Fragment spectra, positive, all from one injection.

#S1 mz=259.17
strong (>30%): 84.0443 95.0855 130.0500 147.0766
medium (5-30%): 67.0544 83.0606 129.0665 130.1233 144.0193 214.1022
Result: Small ions: 95.0855 C7H11+, 83.0606 C4H7N2+, 67.0544 C5H7+. tR 7.1 min.

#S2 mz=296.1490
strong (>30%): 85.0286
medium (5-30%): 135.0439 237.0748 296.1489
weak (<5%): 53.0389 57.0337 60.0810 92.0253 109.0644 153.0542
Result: Small ions: 85.0286 C4H5O2+. Possible markers: 85.0286 (the acylcarnitine marker). tR 7.1 min.

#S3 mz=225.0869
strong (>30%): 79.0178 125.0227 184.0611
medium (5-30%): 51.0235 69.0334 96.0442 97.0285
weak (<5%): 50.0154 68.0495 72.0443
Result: Small ions: 97.0285 C5H5O2+, 96.0442 C5H6NO+, 79.0178 C5H3O+, 69.0334 C4H5O+. tR 8.0 min.

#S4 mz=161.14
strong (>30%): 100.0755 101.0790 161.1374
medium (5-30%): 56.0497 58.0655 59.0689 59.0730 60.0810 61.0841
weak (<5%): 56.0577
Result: Small ions: 100.0755 C5H10NO+, 60.0810 C3H10N+, 58.0655 C3H8N+, 56.0497 C3H6N+. tR 8.1 min.

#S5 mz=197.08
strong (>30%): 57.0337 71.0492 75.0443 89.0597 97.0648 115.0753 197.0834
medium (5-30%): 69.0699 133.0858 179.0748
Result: Small ions: 133.0858 C6H13O3+, 115.0753 C6H11O2+, 97.0648 C6H9O+, 89.0597 C4H9O2+, 75.0443 C3H7O2+, 71.0492 C4H7O+, 69.0699 C5H9+, 57.0337 C3H5O+. Possible markers: 133.0858 (polyethylene glycol unit), 89.0597 (polyethylene glycol unit). tR 8.2 min.

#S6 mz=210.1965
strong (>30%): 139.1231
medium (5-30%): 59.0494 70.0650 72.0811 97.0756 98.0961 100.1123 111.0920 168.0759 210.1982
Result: Small ions: 139.1231 C8H15N2+, 111.0920 C6H11N2+, 100.1123 C6H14N+, 98.0961 C6H12N+, 97.0756 C5H9N2+, 72.0811 C4H10N+, 70.0650 C4H8N+. tR 8.2 min.

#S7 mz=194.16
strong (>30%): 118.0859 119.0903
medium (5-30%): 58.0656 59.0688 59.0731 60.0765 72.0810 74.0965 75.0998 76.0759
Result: Unassigned. tR 9.8 min.

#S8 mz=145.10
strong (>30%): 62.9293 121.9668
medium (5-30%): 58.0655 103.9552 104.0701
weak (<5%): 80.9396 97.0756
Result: Unassigned. tR 10.6 min.

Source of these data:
Species: Homo sapiens
Acquired on: Q Exactive
Sample metadata: extract: chloroform/methanol/water (1:3:1); material: urine; method: pHILIC, Q Exactive, positive mode MS/MS; clinical group: resistant hypertension patients; smoking: NonSmoker
Study: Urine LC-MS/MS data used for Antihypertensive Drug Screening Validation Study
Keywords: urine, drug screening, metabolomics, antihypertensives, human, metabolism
